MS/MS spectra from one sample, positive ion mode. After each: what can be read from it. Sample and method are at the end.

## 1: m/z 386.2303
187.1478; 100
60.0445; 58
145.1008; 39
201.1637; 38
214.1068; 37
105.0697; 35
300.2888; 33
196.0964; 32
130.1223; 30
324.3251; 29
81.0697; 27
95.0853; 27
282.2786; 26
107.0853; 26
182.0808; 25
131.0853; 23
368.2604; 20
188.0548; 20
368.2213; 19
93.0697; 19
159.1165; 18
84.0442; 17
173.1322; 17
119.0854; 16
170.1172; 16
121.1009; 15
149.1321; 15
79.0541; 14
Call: C23H32NO4+; most likely C23H31NO4 as [M+H]+. No structure assigned. It comes off at 7.4 min.
Annotated peaks: 60.0445 = C2H6NO+; 79.0541 = C6H7+; 81.0697 = C6H9+; 84.0442 = C4H6NO+; 93.0697 = C7H9+; 95.0853 = C7H11+; 105.0697 = C8H9+; 107.0853 = C8H11+; 119.0854 = C9H11+; 130.1223 = C7H16NO+; 131.0853 = C10H11+; 145.1008 = C11H13+; 149.1321 = C11H17+; 159.1165 = C12H15+; 170.1172 = C9H16NO2+; 173.1322 = C13H17+; 182.0808 = C9H12NO3+; 187.1478 = C14H19+ (loss of C9H13NO4); 196.0964 = C10H14NO3+ (loss of C13H18O); 201.1637 = C15H21+ (loss of C8H11NO4); 214.1068 = C10H16NO4+ (loss of C13H16); 368.2213 = C23H30NO3+ (loss of H2O)

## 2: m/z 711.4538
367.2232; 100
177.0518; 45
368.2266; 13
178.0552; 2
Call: Tentative composition C44H64NaO6+. Likely class: Prenol lipids. It comes off at 7.4 min.
Annotated peaks: 177.0518 = C8H10NaO3+; 367.2232 = C22H32NaO3+

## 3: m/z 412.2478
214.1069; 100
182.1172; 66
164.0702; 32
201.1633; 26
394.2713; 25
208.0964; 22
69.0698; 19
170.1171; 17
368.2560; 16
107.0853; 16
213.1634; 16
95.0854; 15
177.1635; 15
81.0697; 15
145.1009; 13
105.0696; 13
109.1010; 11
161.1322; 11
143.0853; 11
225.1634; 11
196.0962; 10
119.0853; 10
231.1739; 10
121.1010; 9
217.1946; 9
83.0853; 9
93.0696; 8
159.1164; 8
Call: Tentative composition C25H34NO4+. It comes off at 7.4 min.
Annotated peaks: 69.0698 = C5H9+; 81.0697 = C6H9+; 83.0853 = C6H11+; 93.0696 = C7H9+; 95.0854 = C7H11+; 105.0696 = C8H9+; 107.0853 = C8H11+; 109.1010 = C8H13+; 119.0853 = C9H11+; 143.0853 = C11H11+; 145.1009 = C11H13+; 159.1164 = C12H15+; 161.1322 = C12H17+; 164.0702 = C9H10NO2+; 170.1171 = C9H16NO2+; 177.1635 = C13H21+; 182.1172 = C10H16NO2+; 196.0962 = C10H14NO3+; 201.1633 = C15H21+; 208.0964 = C11H14NO3+; 213.1634 = C16H21+ (loss of C9H13NO4); 214.1069 = C10H16NO4+ (loss of C15H18); 217.1946 = C16H25+ (loss of C9H9NO4); 225.1634 = C17H21+ (loss of C8H13NO4); 231.1739 = C16H23O+ (loss of C9H11NO3)

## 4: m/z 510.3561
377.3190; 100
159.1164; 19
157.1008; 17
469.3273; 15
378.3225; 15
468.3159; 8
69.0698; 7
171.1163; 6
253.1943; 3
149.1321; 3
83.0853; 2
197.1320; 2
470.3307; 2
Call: Tentative composition C32H48NO4+. It comes off at 7.4 min.
Annotated peaks: 69.0698 = C5H9+; 157.1008 = C12H13+; 159.1164 = C12H15+; 171.1163 = C13H15+; 377.3190 = C28H41+ (loss of C4H7NO4)

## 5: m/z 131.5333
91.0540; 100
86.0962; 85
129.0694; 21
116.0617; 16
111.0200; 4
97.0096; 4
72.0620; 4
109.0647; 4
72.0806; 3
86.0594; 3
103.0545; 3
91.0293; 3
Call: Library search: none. Formula: undetermined. It comes off at 7.4 min.

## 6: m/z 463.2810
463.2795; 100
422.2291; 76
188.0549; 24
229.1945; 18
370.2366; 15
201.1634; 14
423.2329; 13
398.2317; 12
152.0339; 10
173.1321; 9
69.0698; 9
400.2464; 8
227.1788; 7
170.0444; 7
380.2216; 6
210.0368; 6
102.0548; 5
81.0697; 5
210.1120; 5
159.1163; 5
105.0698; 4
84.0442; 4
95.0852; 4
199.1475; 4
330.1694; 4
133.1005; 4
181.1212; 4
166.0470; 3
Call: Composition C28H40NaO4+; not identified further. This ion alone may not settle the call. It comes off at 7.4 min.

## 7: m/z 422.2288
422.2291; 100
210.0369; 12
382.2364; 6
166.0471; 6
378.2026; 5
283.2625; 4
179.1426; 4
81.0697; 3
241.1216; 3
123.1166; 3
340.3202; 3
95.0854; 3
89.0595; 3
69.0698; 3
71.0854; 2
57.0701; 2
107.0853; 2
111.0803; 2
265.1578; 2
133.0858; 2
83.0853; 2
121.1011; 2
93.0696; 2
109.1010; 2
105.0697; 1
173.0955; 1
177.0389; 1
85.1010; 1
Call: Tentative composition C24H33NNaO4+. It comes off at 7.5 min.
Annotated peaks: 57.0701 = C4H9+; 69.0698 = C5H9+; 71.0854 = C5H11+; 81.0697 = C6H9+; 83.0853 = C6H11+; 85.1010 = C6H13+; 93.0696 = C7H9+; 95.0854 = C7H11+; 105.0697 = C8H9+; 107.0853 = C8H11+; 109.1010 = C8H13+; 111.0803 = C7H11O+; 123.1166 = C9H15+; 166.0471 = C6H9NNaO3+; 173.0955 = C12H13O+; 177.0389 = C7H8NNaO3+•; 179.1426 = C12H19O+; 241.1216 = C16H17O2+ (loss of C8H16NNaO2); 265.1578 = C19H21O+ (loss of C5H12NNaO3); 378.2026 = C22H29NNaO3+ (loss of C2H4O); 382.2364 = C24H32NO3+ (loss of HNaO); 422.2291 = C24H33NNaO4+ precursor

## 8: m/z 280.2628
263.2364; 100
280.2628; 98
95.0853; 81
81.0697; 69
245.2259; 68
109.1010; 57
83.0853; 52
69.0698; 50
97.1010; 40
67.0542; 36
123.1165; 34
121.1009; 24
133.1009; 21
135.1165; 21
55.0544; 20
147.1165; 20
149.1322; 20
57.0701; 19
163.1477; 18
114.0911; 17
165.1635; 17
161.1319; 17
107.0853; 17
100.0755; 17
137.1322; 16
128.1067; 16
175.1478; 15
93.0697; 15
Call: Tentatively the lipid FA 18:2 amide (C18H33NO, [M+H]+). It comes off at 7.5 min.
Annotated peaks: 55.0544 = C4H7+; 57.0701 = C4H9+; 67.0542 = C5H7+; 69.0698 = C5H9+; 81.0697 = C6H9+ (loss of C12H25NO); 83.0853 = C6H11+ (loss of C12H23NO); 93.0697 = C7H9+ (loss of C11H25NO); 95.0853 = C7H11+ (loss of C11H23NO); 97.1010 = C7H13+ (loss of C11H21NO); 100.0755 = C5H10NO+ (loss of C13H24); 107.0853 = C8H11+ (loss of C10H23NO); 109.1010 = C8H13+ (loss of C10H21NO); 114.0911 = C6H12NO+ (loss of C12H22); 123.1165 = C9H15+ (loss of C9H19NO); 128.1067 = C7H14NO+ (loss of C11H20); 133.1009 = C10H13+ (loss of C8H21NO); 135.1165 = C10H15+ (loss of C8H19NO); 137.1322 = C10H17+ (loss of C8H17NO); 147.1165 = C11H15+ (loss of C7H19NO); 149.1322 = C11H17+ (loss of C7H17NO); 163.1477 = C12H19+ (loss of C6H15NO); 165.1635 = C12H21+ (loss of C6H13NO); 245.2259 = C18H29+ (loss of H2O + NH3); 263.2364 = C18H31O+ (loss of NH3); 280.2628 = C18H34NO+ precursor

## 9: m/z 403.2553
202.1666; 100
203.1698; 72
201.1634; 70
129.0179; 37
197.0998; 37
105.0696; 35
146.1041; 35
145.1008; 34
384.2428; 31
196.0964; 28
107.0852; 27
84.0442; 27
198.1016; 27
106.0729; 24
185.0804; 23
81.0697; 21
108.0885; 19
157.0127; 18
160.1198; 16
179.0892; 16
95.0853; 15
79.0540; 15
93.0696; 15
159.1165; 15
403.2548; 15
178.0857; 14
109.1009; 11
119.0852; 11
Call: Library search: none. Formula: undetermined. Low-mass fragments fit 159.1165 C12H15+, 157.0127 C6H5O5+, 145.1008 C11H13+, 129.0179 C5H5O4+, 119.0852 C9H11+, 109.1009 C8H13+, 107.0852 C8H11+, 105.0696 C8H9+, 95.0853 C7H11+, 93.0696 C7H9+, 84.0442 C4H6NO+, 81.0697 C6H9+, 79.0540 C6H7+. Commonly read as 84.0442 (glutamate or glutamine fragment), though other structures fit. It comes off at 7.5 min.

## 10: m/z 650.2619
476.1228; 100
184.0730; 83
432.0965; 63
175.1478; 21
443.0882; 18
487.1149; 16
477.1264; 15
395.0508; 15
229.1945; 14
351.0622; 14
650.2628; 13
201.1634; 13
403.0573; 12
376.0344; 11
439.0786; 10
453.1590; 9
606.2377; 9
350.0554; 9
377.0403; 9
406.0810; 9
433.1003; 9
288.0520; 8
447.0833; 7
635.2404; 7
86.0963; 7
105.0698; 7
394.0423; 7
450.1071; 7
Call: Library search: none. Formula: undetermined. Low-mass fragments fit 105.0698 C8H9+, 86.0963 C5H12N+. It comes off at 7.5 min.

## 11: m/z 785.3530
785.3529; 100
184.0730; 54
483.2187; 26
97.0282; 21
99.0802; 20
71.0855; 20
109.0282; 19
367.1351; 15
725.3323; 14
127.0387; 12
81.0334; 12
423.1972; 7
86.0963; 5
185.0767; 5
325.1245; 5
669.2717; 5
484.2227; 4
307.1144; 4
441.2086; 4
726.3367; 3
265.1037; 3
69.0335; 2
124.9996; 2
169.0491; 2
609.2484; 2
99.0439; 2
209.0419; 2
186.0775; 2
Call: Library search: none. Formula: undetermined. Mass differences fit C2H4O2 to 725.3323. Low-mass fragments fit 127.0387 C6H7O3+, 109.0282 C6H5O2+, 99.0802 C6H11O+, 97.0282 C5H5O2+, 86.0963 C5H12N+, 81.0334 C5H5O+, 71.0855 C5H11+. It comes off at 7.5 min.

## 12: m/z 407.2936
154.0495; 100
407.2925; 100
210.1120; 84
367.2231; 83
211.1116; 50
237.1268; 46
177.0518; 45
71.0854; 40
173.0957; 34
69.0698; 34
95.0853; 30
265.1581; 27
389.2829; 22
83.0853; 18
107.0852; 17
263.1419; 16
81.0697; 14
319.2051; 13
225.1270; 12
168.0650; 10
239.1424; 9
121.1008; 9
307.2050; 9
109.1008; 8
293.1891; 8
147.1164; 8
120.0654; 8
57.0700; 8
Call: Tentative composition C28H39O2+. This ion alone may not settle the call. It comes off at 7.5 min.
Annotated peaks: 57.0700 = C4H9+; 69.0698 = C5H9+; 71.0854 = C5H11+; 81.0697 = C6H9+; 83.0853 = C6H11+; 95.0853 = C7H11+; 107.0852 = C8H11+; 109.1008 = C8H13+; 147.1164 = C11H15+; 173.0957 = C12H13O+; 211.1116 = C15H15O+ (loss of C13H24O); 225.1270 = C16H17O+ (loss of C12H22O); 237.1268 = C17H17O+ (loss of C11H22O); 239.1424 = C17H19O+ (loss of C11H20O); 263.1419 = C19H19O+ (loss of C9H20O); 265.1581 = C19H21O+ (loss of C9H18O); 293.1891 = C21H25O+ (loss of C7H14O); 307.2050 = C22H27O+ (loss of C6H12O); 319.2051 = C23H27O+ (loss of C5H12O); 389.2829 = C28H37O+ (loss of H2O); 407.2925 = C28H39O2+ precursor

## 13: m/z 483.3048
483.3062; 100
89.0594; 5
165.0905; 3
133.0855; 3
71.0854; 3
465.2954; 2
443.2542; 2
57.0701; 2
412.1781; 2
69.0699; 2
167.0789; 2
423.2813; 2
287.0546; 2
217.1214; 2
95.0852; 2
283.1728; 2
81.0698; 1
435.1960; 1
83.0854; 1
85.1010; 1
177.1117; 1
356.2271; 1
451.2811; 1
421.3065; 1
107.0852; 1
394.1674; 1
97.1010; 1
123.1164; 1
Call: Tentative composition C28H44NaO5+. This ion alone may not settle the call. It comes off at 7.5 min.
Annotated peaks: 57.0701 = C4H9+; 69.0699 = C5H9+; 71.0854 = C5H11+; 81.0698 = C6H9+; 83.0854 = C6H11+; 85.1010 = C6H13+; 95.0852 = C7H11+; 97.1010 = C7H13+; 107.0852 = C8H11+; 123.1164 = C9H15+; 165.0905 = C10H13O2+; 217.1214 = C14H17O2+; 421.3065 = C27H42NaO2+ (loss of CH2O3); 451.2811 = C27H40NaO4+ (loss of CH4O); 465.2954 = C28H42NaO4+ (loss of H2O); 483.3062 = C28H44NaO5+ precursor

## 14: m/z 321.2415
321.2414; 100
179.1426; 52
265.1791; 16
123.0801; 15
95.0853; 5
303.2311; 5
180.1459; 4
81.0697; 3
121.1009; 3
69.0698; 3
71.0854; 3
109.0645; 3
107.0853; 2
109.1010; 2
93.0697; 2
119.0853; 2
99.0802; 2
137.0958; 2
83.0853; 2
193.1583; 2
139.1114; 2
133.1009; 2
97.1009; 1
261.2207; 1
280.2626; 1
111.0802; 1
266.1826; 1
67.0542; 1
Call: Tentatively the lipid FA 20:4;O (C20H32O3, [M+H]+). It comes off at 7.5 min.
Annotated peaks: 69.0698 = C5H9+; 71.0854 = C5H11+; 81.0697 = C6H9+; 93.0697 = C7H9+; 95.0853 = C7H11+; 107.0853 = C8H11+; 109.0645 = C7H9O+; 109.1010 = C8H13+; 119.0853 = C9H11+; 123.0801 = C8H11O+ (loss of C12H22O2); 179.1426 = C12H19O+ (loss of C8H14O2); 265.1791 = C16H25O3+ (loss of C4H8); 303.2311 = C20H31O2+ (loss of H2O); 321.2414 = C20H33O3+ precursor

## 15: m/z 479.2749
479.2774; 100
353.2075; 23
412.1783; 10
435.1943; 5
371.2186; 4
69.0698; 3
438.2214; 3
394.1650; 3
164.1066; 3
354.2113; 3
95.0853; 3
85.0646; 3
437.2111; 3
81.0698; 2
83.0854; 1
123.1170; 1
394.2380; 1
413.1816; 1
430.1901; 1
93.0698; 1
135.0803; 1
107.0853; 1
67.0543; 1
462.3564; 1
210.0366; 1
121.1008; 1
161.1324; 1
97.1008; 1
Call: Tentative composition C28H40NaO5+. A better scan would help confirm this. It comes off at 7.5 min.
Annotated peaks: 67.0543 = C5H7+; 69.0698 = C5H9+; 81.0698 = C6H9+; 83.0854 = C6H11+; 85.0646 = C5H9O+; 93.0698 = C7H9+; 95.0853 = C7H11+; 97.1008 = C7H13+; 107.0853 = C8H11+; 123.1170 = C9H15+; 135.0803 = C9H11O+; 161.1324 = C12H17+; 353.2075 = C21H30NaO3+ (loss of C7H10O2); 371.2186 = C21H32NaO4+ (loss of C7H8O); 479.2774 = C28H40NaO5+ precursor

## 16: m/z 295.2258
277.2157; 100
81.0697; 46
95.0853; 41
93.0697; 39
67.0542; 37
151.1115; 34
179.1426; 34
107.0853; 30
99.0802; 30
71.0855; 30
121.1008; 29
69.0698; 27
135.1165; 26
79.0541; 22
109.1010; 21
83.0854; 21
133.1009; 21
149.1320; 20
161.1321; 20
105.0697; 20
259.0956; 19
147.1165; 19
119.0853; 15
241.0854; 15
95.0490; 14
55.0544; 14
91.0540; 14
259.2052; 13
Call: C18H31O3+; most likely C18H30O3 as [M+H]+. No structure assigned. Likely class: Fatty Acyls. It comes off at 7.5 min.
Annotated peaks: 55.0544 = C4H7+; 67.0542 = C5H7+; 69.0698 = C5H9+; 71.0855 = C5H11+; 79.0541 = C6H7+; 81.0697 = C6H9+; 83.0854 = C6H11+; 91.0540 = C7H7+; 93.0697 = C7H9+; 95.0490 = C6H7O+; 95.0853 = C7H11+; 99.0802 = C6H11O+ (loss of C12H20O2); 105.0697 = C8H9+ (loss of C10H22O3); 107.0853 = C8H11+ (loss of C10H20O3); 109.1010 = C8H13+ (loss of C10H18O3); 119.0853 = C9H11+ (loss of C9H20O3); 133.1009 = C10H13+ (loss of C8H18O3); 135.1165 = C10H15+ (loss of C8H16O3); 147.1165 = C11H15+ (loss of C7H16O3); 149.1320 = C11H17+ (loss of C7H14O3); 151.1115 = C10H15O+ (loss of C8H16O2); 161.1321 = C12H17+ (loss of C6H14O3); 179.1426 = C12H19O+ (loss of C6H12O2); 259.2052 = C18H27O+ (loss of 2 H2O); 277.2157 = C18H29O2+ (loss of H2O)

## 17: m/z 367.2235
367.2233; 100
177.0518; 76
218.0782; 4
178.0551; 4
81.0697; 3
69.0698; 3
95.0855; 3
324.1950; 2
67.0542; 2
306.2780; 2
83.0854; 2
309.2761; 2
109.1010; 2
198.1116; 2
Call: Tentative composition C22H32NaO3+. Likely class: Prenol lipids. It comes off at 7.5 min.
Chance of each structure for C22H32O3 [M+Na]+: Tricycloalternarene 4a, COC1CCC(=O)C2=C1OC1(C)CC=C(C(C)CCC=C(C)C)C1C2, p=19%; Tricycloalternarene 4b, COC1CCC2=C(CC3C(C(C)CCC=C(C)C)=CCC3(C)O2)C1=O, p=16%; not listed, p=65%
Annotated peaks: 81.0697 = C6H9+; 177.0518 = C8H10NaO3+ (loss of C14H22); 367.2233 = C22H32NaO3+ precursor

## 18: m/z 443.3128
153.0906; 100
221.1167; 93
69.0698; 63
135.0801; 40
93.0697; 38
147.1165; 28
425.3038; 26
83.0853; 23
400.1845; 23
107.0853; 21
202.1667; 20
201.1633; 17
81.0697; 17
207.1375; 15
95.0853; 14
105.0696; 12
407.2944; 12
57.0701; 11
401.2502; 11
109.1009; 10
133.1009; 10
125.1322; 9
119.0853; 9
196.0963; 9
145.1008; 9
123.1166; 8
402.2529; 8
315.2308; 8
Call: C28H43O4+; most likely C28H42O4 as [M+H]+. No structure assigned. It comes off at 7.6 min.
Annotated peaks: 57.0701 = C4H9+; 69.0698 = C5H9+; 81.0697 = C6H9+; 83.0853 = C6H11+; 93.0697 = C7H9+; 95.0853 = C7H11+; 105.0696 = C8H9+; 107.0853 = C8H11+; 109.1009 = C8H13+; 119.0853 = C9H11+; 123.1166 = C9H15+; 125.1322 = C9H17+; 133.1009 = C10H13+; 135.0801 = C9H11O+; 145.1008 = C11H13+; 147.1165 = C11H15+; 153.0906 = C9H13O2+; 201.1633 = C15H21+; 207.1375 = C13H19O2+; 221.1167 = C13H17O3+; 315.2308 = C21H31O2+ (loss of C7H12O2); 407.2944 = C28H39O2+ (loss of 2 H2O); 425.3038 = C28H41O3+ (loss of H2O)

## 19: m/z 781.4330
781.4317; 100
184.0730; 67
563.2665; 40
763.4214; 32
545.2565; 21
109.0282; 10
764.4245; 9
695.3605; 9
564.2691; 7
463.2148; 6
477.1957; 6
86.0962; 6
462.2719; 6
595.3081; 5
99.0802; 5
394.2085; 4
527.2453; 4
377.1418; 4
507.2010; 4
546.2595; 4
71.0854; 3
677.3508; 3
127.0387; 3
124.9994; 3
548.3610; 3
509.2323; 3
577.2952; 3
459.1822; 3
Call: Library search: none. Formula: undetermined. Mass differences fit H2O to 763.4214. Low-mass fragments fit 109.0282 C6H5O2+, 99.0802 C6H11O+, 86.0962 C5H12N+, 71.0854 C5H11+. It comes off at 7.6 min.

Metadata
Organism: Alternaria
Acquired on: Q Exactive
Material: fungal culture extract
Method: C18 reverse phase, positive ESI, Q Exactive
Extract: ethyl acetate
Time: 3 weeks
Study: Chemical and Genetic Fungal Diversity
MassIVE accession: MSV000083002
